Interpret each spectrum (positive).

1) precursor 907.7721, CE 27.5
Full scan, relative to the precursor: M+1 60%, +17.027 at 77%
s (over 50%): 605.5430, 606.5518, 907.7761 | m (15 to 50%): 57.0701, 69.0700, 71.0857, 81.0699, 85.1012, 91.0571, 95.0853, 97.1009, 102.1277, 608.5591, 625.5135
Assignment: By mass alone: 102.1277 C6H16N+, 97.1009 C7H13+, 95.0853 C7H11+, 85.1012 C6H13+, 81.0699 C6H9+, 71.0857 C5H11+, 69.0700 C5H9+, 57.0701 C4H9+. No formula scored well. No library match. Eluted at 26.7 min.

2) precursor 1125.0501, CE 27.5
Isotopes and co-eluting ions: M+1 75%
s (over 50%): 601.5135 | m (15 to 50%): 69.0699 [C5H9+], 81.0699 [C6H9+], 83.0856 [C6H11+], 85.1010 [C6H13+], 95.0855 [C7H11+], 97.1010 [C7H13+], 109.1010 [C8H13+], 111.1167 [C8H15+], 135.1162 [C10H15+], 265.2484, 288.1093, 787.2725, 825.7620
Assignment: Tentative composition C73H138NO6+. (p = 0.76). Eluted at 26.7 min.

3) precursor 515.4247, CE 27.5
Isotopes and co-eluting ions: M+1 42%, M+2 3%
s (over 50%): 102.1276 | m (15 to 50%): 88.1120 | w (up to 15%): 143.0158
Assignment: By mass alone: 102.1276 C6H16N+, 88.1120 C5H14N+. Tentative formulas, best first: C29H59N2O3S+ (score 0.20, explains 100%). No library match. Eluted at 26.7 min.

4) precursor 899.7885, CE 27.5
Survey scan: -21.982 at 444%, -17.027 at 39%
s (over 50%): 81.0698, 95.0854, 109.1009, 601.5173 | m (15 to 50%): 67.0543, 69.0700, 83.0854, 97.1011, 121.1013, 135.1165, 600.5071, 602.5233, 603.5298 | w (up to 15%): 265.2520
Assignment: Tentative composition C57H104NO6+. Eluted at 26.7 min.

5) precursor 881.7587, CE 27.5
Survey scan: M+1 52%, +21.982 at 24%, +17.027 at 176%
s (over 50%): 881.7534 [C57H101O6+ precursor] | m (15 to 50%): 57.0704 [C4H9+], 67.0544 [C5H7+], 95.0853 [C7H11+], 102.1275, 109.1008 [C8H13+], 122.9380, 181.9852, 577.5175 [C37H69O4+], 579.5325 [C37H71O4+], 599.5058, 681.7606, 723.0855, 762.3882
Assignment: Tentative composition C57H101O6+. Eluted at 26.8 min.

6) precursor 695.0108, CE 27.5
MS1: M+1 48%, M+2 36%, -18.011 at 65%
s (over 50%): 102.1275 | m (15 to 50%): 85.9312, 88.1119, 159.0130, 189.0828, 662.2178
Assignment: By mass alone: 102.1275 C6H16N+, 88.1119 C5H14N+. No formula scored well. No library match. Eluted at 26.8 min.

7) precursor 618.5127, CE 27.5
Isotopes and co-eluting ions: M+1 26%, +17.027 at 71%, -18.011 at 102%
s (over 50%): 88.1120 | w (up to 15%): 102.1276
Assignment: By mass alone: 102.1276 C6H16N+, 88.1120 C5H14N+. No formula scored well. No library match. Eluted at 26.8 min.

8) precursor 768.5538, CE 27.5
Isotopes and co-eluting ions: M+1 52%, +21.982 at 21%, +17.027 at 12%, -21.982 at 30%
s (over 50%): 341.3037 [C21H41O3+], 627.5295 | m (15 to 50%): 57.0702 [C4H9+], 71.0855 [C5H11+], 83.0853 [C6H11+], 85.1009 [C6H13+], 88.1118 [C5H14N+], 95.0854 [C7H11+], 102.1276 [C6H16N+] | w (up to 15%): 81.0695 [C6H9+], 109.1007 [C8H13+], 203.1782 [C15H23+], 495.4398 [C31H59O4+], 523.4714 [C33H63O4+]
Assignment: Probably PE 38:4, C43H78NO8P, as [M+H]+. (p = 0.72). Eluted at 26.8 min.

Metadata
MS platform: Thermo Q Exactive Orbitrap
Run type: pooled QC
Method: positive mode
This injection: genotype: CHCHD10 S55L Het; treatment: High Fat Diet; chromatography: Reversed phase; Imtakt Cadenza CD-C18 (150 x 2.1mm, 3um); sample source: Heart
Title: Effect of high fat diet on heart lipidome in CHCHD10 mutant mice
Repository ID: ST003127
